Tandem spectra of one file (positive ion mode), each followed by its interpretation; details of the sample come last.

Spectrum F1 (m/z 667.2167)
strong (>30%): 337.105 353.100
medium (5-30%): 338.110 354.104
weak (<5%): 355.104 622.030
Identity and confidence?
Formula candidates: C38H35O11+ (91% of fragment height). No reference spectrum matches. RT 312 s.

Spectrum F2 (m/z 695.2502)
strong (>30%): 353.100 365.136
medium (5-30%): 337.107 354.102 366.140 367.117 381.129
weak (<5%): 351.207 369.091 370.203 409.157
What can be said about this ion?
Formula candidates: C28H43N2O18+ (100% of fragment height); C40H39O11+ (96% of fragment height). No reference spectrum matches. RT 315 s.

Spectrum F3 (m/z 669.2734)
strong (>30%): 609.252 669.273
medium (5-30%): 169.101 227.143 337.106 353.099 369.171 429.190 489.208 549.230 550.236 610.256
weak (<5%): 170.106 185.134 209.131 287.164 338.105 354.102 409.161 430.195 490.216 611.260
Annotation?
Best ion formula, uncertain: C30H46NaO15+. RT 318 s.
Peaks:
169.101 = C13H13+
185.134 = C14H17+
369.171 = C20H26NaO5+
429.190 = C22H30NaO7+
489.208 = C24H34NaO9+
609.252 = C28H42NaO13+ (C2H4O2 lost)
669.273 = C30H46NaO15+ (precursor)

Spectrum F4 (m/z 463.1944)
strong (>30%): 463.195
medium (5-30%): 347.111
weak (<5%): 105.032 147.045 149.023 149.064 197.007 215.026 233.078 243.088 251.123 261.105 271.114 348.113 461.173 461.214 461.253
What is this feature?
Ion C22H32NaO9+, likely [M+Na]+ of C22H32O9; structure open. RT 320 s.
Peaks:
105.032 = C5H6NaO+
149.023 = C8H5O3+
233.078 = C11H14NaO4+
243.088 = C11H15O6+
251.123 = C12H20NaO4+
271.114 = C11H20NaO6+
347.111 = C16H20NaO7+
463.195 = C22H32NaO9+ (precursor)

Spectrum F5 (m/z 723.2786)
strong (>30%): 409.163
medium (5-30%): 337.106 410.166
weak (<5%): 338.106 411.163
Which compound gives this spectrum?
Formula candidates: C42H43O11+ (100% of fragment height). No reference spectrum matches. RT 323 s.

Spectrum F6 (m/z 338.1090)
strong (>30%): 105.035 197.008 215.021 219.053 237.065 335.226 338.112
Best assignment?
Best ion formula, uncertain: C18H18NaO5+. The selected precursor is its M+1 isotope peak. RT 324 s.

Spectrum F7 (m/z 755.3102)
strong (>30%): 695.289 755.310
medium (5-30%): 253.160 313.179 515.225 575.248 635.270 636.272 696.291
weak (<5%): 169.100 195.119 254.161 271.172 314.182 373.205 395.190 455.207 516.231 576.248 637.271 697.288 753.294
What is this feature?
Best ion formula, uncertain: C34H52NaO17+. RT 329 s.
Peaks:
195.119 = C15H15+
515.225 = C26H36NaO9+
575.248 = C28H40NaO11+
695.289 = C32H48NaO15+ (C2H4O2 lost)
755.310 = C34H52NaO17+ (precursor)

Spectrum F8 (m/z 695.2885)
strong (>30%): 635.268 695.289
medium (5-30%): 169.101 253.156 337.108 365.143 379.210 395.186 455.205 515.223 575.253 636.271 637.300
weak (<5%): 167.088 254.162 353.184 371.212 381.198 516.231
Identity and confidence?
Best ion formula, uncertain: C32H48NaO15+. RT 329 s.
Peaks:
253.156 = C16H22NaO+
353.184 = C15H29O9+
455.205 = C24H32NaO7+
515.223 = C26H36NaO9+
635.268 = C30H44NaO13+ (C2H4O2 lost)
695.289 = C32H48NaO15+ (precursor)

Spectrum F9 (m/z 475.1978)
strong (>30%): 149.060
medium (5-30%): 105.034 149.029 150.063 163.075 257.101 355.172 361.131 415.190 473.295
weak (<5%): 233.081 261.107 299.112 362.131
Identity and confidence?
Ion C25H31O9+, likely [M+H]+ of C25H30O9; structure open. Likely class: Benzene and substituted derivatives. This ion alone may not settle the call. RT 341 s.
Peaks:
105.034 = C7H5O+
149.060 = C9H9O2+
163.075 = C10H11O2+
233.081 = C13H13O4+
257.101 = C12H17O6+
355.172 = C18H27O7+
361.131 = C19H21O7+

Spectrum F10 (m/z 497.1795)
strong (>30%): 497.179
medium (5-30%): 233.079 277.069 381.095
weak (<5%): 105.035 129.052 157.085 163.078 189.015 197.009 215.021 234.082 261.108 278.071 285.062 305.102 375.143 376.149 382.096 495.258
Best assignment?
Ion C25H30NaO9+, likely [M+Na]+ of C25H30O9; structure open. Likely class: Benzene and substituted derivatives. RT 342 s.
Peaks:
105.035 = C7H5O+
129.052 = C4H10NaO3+
215.021 = C8H7O7+
261.108 = C13H18NaO4+
381.095 = C19H18NaO7+
497.179 = C25H30NaO9+ (precursor)

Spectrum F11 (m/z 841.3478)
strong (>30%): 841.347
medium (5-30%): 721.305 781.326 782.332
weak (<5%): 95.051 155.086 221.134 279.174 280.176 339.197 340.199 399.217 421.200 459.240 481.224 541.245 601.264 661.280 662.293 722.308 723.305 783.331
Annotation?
Losses from the precursor: C2H4O2 to 781.326, C6H12O6 to 661.280. Formula: undetermined. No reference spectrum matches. RT 342 s.

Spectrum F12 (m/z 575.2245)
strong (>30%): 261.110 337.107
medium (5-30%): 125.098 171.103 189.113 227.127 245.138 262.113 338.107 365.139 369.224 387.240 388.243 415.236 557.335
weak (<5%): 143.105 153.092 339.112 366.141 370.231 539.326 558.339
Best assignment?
Best ion formula, uncertain: C31H36NaO9+. A better scan would help confirm this. RT 343 s.
Peaks:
125.098 = C8H13O+
153.092 = C9H13O2+
171.103 = C9H15O3+
189.113 = C9H17O4+

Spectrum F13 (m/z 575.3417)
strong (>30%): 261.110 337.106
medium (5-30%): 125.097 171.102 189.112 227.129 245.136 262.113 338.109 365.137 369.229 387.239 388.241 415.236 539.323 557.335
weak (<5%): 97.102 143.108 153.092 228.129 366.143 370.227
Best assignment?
Best ion formula, uncertain: C29H51O11+. RT 343 s.
Peaks:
97.102 = C7H13+
125.097 = C8H13O+
171.102 = C9H15O3+
189.112 = C9H17O4+
227.129 = C12H19O4+
245.136 = C12H21O5+
261.110 = C15H17O4+
369.229 = C20H33O6+
387.239 = C20H35O7+
415.236 = C21H35O8+
539.323 = C29H47O9+ (2 H2O lost)
557.335 = C29H49O10+ (H2O lost)

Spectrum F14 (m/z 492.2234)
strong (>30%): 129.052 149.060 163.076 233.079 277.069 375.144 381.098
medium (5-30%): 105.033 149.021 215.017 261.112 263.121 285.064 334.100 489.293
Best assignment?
Ion C25H34NO9+, likely [M+NH4]+ of C25H30O9; structure open. Likely class: Benzene and substituted derivatives. This ion alone may not settle the call. RT 344 s.
Peaks:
105.033 = C7H5O+
149.060 = C9H9O2+
163.076 = C10H11O2+
215.017 = C8H7O7+
233.079 = C13H13O4+
261.112 = C15H17O4+
277.069 = C14H13O6+
375.144 = C20H23O7+

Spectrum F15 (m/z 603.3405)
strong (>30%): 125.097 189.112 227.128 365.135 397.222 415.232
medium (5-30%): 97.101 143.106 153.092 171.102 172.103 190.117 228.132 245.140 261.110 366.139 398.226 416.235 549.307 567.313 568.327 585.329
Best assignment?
Best ion formula, uncertain: C30H51O12+. RT 348 s.
Peaks:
97.101 = C7H13+
125.097 = C8H13O+
143.106 = C8H15O2+
153.092 = C9H13O2+
171.102 = C9H15O3+
189.112 = C9H17O4+
227.128 = C12H19O4+
245.140 = C12H21O5+
261.110 = C15H17O4+
397.222 = C21H33O7+
415.232 = C21H35O8+
549.307 = C30H45O9+ (3 H2O lost)
567.313 = C30H47O10+ (2 H2O lost)
585.329 = C30H49O11+ (H2O lost)

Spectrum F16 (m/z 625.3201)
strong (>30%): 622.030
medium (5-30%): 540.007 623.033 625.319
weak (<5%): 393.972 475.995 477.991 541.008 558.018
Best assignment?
Best ion formula, uncertain: C30H50NaO12+. A better scan would help confirm this. Some main peaks are unassigned, so the spectrum may be mixed. RT 349 s.

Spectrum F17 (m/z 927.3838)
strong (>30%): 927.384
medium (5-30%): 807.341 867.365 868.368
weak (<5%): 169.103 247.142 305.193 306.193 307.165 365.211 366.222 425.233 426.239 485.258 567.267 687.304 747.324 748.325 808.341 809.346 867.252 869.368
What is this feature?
Losses from the precursor: C2H4O2 to 867.365, C6H12O6 to 747.324. Formula: undetermined. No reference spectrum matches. RT 352 s.

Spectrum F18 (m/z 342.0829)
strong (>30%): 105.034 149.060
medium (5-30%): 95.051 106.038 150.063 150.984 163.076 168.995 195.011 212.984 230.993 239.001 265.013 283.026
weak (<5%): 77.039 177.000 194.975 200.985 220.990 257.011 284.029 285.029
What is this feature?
Reads as calcium adduct ion (CaC17H19N2OCl+). RT 358 s.

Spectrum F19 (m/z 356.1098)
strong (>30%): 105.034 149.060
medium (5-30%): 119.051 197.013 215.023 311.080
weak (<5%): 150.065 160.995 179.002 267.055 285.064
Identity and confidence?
Formula candidates: C14H18N3O8+ (91% of fragment height). Top candidate: [M+H]+ of C14H17N3O8. If C14H18N3O8+: main product ions: 149.060 C9H9O2+, 119.051 C8H7O+, 105.034 C7H5O+. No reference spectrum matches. RT 364 s.

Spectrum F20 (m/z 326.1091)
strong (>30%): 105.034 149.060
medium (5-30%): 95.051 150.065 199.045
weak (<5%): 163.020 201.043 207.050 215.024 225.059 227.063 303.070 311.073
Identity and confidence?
Formula: undetermined. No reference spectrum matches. RT 367 s.

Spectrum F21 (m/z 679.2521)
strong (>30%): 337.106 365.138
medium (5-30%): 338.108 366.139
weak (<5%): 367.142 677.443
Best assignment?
Ion C38H40NaO10+, likely [2M+Na]+ of C19H20O5; structure open. This ion alone may not settle the call. RT 374 s.

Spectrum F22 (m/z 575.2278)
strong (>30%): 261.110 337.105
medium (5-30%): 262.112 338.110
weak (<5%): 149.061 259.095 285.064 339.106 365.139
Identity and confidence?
Best ion formula, uncertain: C31H36NaO9+. RT 375 s.

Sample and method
Sample origin: Homo sapiens
MS platform: maXis
Preparation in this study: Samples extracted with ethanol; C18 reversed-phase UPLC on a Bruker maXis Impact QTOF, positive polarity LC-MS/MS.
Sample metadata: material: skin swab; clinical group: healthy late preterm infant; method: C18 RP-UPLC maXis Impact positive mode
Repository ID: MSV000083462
